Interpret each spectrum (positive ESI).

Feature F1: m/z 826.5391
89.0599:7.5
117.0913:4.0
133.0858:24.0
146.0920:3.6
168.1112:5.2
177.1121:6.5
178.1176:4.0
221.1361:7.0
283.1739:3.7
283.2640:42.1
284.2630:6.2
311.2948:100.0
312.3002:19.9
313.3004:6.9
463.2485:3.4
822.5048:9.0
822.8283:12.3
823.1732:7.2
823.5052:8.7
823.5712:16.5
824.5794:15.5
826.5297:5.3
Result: Tentatively the lipid PC 40:9;O (C48H78NO9P, [M+H-H2O]+). This scan alone may not settle the call. Retention time: 443 s.
Peak assignments: m/z 826.5297 precursor | m/z 311.2948 C20H39O2+

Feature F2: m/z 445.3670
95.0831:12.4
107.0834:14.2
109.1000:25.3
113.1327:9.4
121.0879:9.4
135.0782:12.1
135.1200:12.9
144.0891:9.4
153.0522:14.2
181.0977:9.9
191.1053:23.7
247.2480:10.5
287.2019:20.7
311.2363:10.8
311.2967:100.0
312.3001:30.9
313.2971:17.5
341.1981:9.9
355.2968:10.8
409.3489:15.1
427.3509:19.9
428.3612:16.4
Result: Best ion formula, uncertain: C29H49O3+. This scan alone may not settle the call. Retention time: 449 s.

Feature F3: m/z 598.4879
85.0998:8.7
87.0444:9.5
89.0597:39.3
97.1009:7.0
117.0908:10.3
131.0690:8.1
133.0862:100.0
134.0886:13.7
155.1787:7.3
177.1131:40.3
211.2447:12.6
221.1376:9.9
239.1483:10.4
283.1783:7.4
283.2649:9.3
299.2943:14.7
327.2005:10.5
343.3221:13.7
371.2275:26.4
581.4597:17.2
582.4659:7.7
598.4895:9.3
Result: [M+NH4]+ of C31H64O9; a weak lead is CCCCCCCCCCCCCCCOCCOCCOCCOCCOCCOCCOCCOCCO or something close to it. Retention time: 451 s.
Structure candidates for C31H64O9 [M+NH4]+, most likely first: 0.41 CCCCCCCCCCCCCCCOCCOCCOCCOCCOCCOCCOCCOCCO | 0.59 not listed
Peak assignments: m/z 598.4895 precursor | m/z 581.4597 C31H65O9+ loss of NH3 | m/z 371.2275 C16H35O9+ | m/z 327.2005 C14H31O8+ | m/z 299.2943 C19H39O2+ | m/z 239.1483 C10H23O6+ | m/z 155.1787 C11H23+ | m/z 117.0908 C6H13O2+ | m/z 97.1009 C7H13+ | m/z 87.0444 C4H7O2+

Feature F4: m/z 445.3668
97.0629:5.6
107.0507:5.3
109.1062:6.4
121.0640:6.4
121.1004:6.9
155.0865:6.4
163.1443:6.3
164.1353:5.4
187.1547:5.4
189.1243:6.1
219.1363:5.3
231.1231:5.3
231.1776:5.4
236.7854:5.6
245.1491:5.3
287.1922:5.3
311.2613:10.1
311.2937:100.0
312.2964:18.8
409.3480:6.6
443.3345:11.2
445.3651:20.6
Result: Best ion formula, uncertain: C29H49O3+. Retention time: 457 s.
Structure candidates for C29H48O3 [M+H]+, most likely first: 0.22 C=C1C(=CC=C2CCCC3(C)C2CCC3C(C)CCCC(O)(CC)CC)CC(O)CC1O | 0.06 CCCCCOC(=O)CCC(C)C1CCC2C3CC=C4CC(O)CCC4(C)C3CCC12C | 0.04 CC(=O)OC1CCC2(C)C(=CCC3C2CCC2(C)C(C(C)CCCC(C)(C)O)CCC32)C1 | 0.04 C=C1C(O)CC(=CC=C2CCCC3(C)C2CCC3C(C)CCCC(O)(CC)CC)CC1O | 0.64 not listed
Peak assignments: m/z 445.3651 precursor | m/z 409.3480 C29H45O+ loss of 2 H2O | m/z 311.2937 C20H39O2+ | m/z 155.0865 C12H11+ | m/z 121.1004 C9H13+ | m/z 121.0640 C8H9O+

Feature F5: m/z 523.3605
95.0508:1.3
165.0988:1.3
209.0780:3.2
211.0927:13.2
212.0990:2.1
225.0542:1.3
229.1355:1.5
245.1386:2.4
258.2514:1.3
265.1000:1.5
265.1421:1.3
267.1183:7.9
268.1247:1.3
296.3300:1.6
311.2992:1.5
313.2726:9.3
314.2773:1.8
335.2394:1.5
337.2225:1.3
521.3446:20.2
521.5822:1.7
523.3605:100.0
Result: The ion is C28H52NaO7+. Retention time: 463 s.

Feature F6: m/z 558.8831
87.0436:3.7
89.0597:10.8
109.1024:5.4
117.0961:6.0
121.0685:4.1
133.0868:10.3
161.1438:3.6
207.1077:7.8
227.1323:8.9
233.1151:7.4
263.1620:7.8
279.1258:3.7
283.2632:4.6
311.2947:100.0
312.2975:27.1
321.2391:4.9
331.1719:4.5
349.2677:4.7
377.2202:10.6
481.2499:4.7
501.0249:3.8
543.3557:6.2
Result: By mass alone: 89.0597 C4H9O2+. No formula scored well. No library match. Retention time: 472 s.

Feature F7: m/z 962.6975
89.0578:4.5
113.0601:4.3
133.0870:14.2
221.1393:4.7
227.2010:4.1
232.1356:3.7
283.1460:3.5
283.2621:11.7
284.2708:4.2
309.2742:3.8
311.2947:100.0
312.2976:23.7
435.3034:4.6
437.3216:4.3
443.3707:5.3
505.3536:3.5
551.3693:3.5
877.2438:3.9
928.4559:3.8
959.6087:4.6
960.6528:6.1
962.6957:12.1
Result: C48H100NO17+; most likely C48H96O17 as [M+NH4]+. No structure assigned. This scan alone may not settle the call. Retention time: 475 s.
Structure candidates for C48H96O17 [M+NH4]+, most likely first: 0.12 CCCCCCCCCCCCCCCCCC(=O)OCCOCCOCCOCCOCCOCCOCCOCCOCCOCCOCCOCCOCCOCCOCCO (in silico) | 0.88 not listed
Peak assignments: m/z 962.6957 precursor | m/z 443.3707 C26H51O5+ | m/z 437.3216 C33H41+ | m/z 435.3034 C33H39+ | m/z 311.2947 C20H39O2+ | m/z 227.2010 C14H27O2+ | m/z 221.1393 C10H21O5+ | m/z 113.0601 C6H9O2+

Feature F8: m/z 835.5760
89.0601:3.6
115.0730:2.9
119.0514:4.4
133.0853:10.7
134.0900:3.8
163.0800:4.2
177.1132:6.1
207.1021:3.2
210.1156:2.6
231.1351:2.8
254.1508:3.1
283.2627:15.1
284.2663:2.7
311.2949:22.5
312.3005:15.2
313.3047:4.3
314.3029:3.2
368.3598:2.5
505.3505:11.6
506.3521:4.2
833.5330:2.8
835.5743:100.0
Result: C42H84NaO14+; most likely C42H84O14 as [M+Na]+. No structure assigned. Likely class: Fatty Acyls. This ion alone may not settle the call. Retention time: 478 s.
Peak assignments: m/z 835.5743 precursor | m/z 311.2949 C20H39O2+ | m/z 254.1508 C14H22O4+• | m/z 207.1021 C12H15O3+ | m/z 89.0601 C4H9O2+

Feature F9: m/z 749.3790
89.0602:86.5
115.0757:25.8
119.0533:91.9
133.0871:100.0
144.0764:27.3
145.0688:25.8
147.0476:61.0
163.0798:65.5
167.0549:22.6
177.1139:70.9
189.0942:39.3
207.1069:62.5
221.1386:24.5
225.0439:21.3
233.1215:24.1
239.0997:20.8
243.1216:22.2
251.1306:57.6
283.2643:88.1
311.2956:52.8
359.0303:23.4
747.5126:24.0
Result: By mass alone: 144.0764 C5H10N3O2+, 115.0757 C6H11O2+, 89.0602 C4H9O2+. Often a marker: 89.0602 (polyethylene glycol unit); isomers are possible. No formula scored well. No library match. Retention time: 485 s.

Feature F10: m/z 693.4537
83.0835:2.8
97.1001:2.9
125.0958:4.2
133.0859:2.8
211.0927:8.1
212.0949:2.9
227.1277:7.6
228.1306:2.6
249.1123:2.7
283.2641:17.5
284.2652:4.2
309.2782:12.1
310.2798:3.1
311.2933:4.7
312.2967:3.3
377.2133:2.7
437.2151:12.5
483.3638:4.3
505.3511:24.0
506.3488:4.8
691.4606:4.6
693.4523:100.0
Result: Best ion formula, uncertain: C37H66NaO10+. Retention time: 490 s.
Peak assignments: m/z 693.4523 precursor | m/z 483.3638 C26H52NaO6+ | m/z 437.2151 C21H34NaO8+ | m/z 311.2933 C20H39O2+ | m/z 249.1123 C14H17O4+ | m/z 227.1277 C12H19O4+ | m/z 125.0958 C8H13O+

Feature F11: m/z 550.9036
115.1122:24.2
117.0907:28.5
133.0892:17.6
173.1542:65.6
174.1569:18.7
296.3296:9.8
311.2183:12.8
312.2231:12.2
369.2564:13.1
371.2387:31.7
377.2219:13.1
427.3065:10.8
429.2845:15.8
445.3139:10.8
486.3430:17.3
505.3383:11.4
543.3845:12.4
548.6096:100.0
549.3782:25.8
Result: By mass alone: 173.1542 C10H21O2+, 115.1122 C7H15O+. No formula scored well. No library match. Retention time: 491 s.

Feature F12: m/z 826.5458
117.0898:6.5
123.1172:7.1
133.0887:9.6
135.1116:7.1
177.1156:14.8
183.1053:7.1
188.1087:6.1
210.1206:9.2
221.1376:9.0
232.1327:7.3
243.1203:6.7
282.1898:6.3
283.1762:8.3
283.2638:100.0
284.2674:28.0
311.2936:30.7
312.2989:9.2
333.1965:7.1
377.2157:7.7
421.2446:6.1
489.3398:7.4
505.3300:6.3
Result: Probably PI 32:1, C41H77O13P, as [M+NH4]+. Retention time: 494 s.
Peak assignments: m/z 505.3300 C26H50O7P+ | m/z 489.3398 C26H49O8+ | m/z 421.2446 C20H37O9+ | m/z 377.2157 C18H33O8+ | m/z 311.2936 C20H39O2+ | m/z 283.1762 C12H27O7+ | m/z 282.1898 C12H28NO6+ | m/z 232.1327 C14H18NO2+ | m/z 221.1376 C10H21O5+ | m/z 123.1172 C9H15+

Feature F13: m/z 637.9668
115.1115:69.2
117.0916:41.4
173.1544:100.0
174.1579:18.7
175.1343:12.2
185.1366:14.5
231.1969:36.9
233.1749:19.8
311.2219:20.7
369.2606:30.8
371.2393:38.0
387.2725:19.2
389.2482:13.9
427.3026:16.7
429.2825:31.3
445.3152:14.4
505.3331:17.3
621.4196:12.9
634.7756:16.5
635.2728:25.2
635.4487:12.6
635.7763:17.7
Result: By mass alone: 173.1544 C10H21O2+, 117.0916 C6H13O2+. No formula scored well. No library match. Retention time: 520 s.

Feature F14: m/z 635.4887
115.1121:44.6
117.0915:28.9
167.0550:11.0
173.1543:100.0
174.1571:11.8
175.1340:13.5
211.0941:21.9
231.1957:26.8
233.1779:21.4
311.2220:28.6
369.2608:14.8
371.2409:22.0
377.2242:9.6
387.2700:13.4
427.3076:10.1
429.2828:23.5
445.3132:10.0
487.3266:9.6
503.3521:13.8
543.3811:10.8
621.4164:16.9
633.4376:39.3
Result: Best ion formula, uncertain: C38H67O7+. This scan alone may not settle the call. Retention time: 522 s.
Peak assignments: m/z 445.3132 C24H45O7+ | m/z 429.2828 C23H41O7+ | m/z 427.3076 C24H43O6+ | m/z 371.2409 C20H35O6+ | m/z 311.2220 C18H31O4+ | m/z 231.1957 C13H27O3+ | m/z 175.1340 C9H19O3+ | m/z 173.1543 C10H21O2+ | m/z 167.0550 C5H11O6+ | m/z 117.0915 C6H13O2+ | m/z 115.1121 C7H15O+

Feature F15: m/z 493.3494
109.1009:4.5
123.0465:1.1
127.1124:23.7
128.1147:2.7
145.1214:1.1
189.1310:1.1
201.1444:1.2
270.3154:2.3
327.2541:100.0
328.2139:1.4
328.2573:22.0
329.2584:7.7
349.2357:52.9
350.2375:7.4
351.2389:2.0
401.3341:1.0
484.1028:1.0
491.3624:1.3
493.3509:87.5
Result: Best ion formula, uncertain: C27H50NaO6+. Retention time: 523 s.
Peak assignments: m/z 493.3509 precursor | m/z 349.2357 C19H34NaO4+ | m/z 327.2541 C19H35O4+ | m/z 127.1124 C8H15O+ | m/z 109.1009 C8H13+

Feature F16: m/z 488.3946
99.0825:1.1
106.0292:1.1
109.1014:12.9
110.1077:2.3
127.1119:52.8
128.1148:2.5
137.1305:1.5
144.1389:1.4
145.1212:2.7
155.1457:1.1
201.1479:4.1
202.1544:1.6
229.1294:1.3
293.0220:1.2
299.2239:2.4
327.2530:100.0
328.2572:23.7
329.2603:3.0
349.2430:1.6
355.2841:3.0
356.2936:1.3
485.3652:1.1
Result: Best ion formula, uncertain: C27H54NO6+. Retention time: 526 s.
Peak assignments: m/z 327.2530 C19H35O4+ | m/z 201.1479 C11H21O3+ | m/z 127.1119 C8H15O+ | m/z 109.1014 C8H13+

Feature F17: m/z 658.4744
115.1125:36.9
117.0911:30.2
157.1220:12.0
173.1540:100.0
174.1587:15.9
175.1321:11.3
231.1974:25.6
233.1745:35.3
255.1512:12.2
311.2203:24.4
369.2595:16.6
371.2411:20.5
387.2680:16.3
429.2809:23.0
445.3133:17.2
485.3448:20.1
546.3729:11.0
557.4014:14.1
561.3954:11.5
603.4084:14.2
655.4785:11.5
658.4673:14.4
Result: By mass alone: 115.1125 C7H15O+. No formula scored well. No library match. Retention time: 530 s.

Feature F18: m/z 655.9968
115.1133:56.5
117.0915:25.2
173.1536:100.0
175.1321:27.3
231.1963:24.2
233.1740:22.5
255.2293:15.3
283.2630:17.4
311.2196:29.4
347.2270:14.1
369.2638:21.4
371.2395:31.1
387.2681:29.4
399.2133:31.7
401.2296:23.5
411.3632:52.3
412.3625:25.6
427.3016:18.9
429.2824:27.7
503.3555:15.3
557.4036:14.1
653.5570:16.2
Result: By mass alone: 117.0915 C6H13O2+. No formula scored well. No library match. Retention time: 530 s.

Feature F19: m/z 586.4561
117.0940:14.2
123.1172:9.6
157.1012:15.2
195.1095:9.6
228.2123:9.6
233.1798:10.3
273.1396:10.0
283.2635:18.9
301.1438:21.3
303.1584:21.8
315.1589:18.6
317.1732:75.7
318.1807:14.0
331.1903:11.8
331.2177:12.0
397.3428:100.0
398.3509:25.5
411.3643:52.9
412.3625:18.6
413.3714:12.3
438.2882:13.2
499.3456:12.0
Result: By mass alone: 157.1012 C12H13+, 123.1172 C9H15+. No formula scored well. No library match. Retention time: 532 s.

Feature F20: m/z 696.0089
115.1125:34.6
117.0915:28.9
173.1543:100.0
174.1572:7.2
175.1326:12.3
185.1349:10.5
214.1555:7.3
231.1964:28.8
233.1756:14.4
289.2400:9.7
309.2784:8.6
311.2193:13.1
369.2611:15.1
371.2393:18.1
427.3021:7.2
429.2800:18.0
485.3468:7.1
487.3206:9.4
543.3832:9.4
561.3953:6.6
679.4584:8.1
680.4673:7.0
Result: By mass alone: 173.1543 C10H21O2+, 117.0915 C6H13O2+, 115.1125 C7H15O+. No formula scored well. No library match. Retention time: 538 s.

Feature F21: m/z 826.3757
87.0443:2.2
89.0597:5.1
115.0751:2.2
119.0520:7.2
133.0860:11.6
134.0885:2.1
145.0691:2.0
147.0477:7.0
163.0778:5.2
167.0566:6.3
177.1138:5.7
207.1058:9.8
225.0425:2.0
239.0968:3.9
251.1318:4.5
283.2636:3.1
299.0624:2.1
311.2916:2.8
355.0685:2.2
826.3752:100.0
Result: By mass alone: 89.0597 C4H9O2+, 87.0443 C4H7O2+. Often a marker: 89.0597 (polyethylene glycol unit); isomers are possible. No formula scored well. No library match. Retention time: 539 s.

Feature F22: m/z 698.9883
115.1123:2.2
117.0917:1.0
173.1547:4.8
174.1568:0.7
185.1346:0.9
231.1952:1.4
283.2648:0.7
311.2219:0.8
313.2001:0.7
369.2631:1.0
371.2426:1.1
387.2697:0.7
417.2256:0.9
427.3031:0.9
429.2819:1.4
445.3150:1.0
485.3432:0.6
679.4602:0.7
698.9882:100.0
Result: By mass alone: 173.1547 C10H21O2+, 117.0917 C6H13O2+, 115.1123 C7H15O+. No formula scored well. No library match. Retention time: 539 s.

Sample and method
Sample origin: Homo sapiens
Instrument: maXis
Extract: methanol 100%
Treatment: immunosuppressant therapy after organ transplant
Material: hand skin swab
Method: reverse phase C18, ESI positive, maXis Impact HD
Side: Left
Clinical group: transplant recipients, chronic illness
Time: clinic visit
Dataset: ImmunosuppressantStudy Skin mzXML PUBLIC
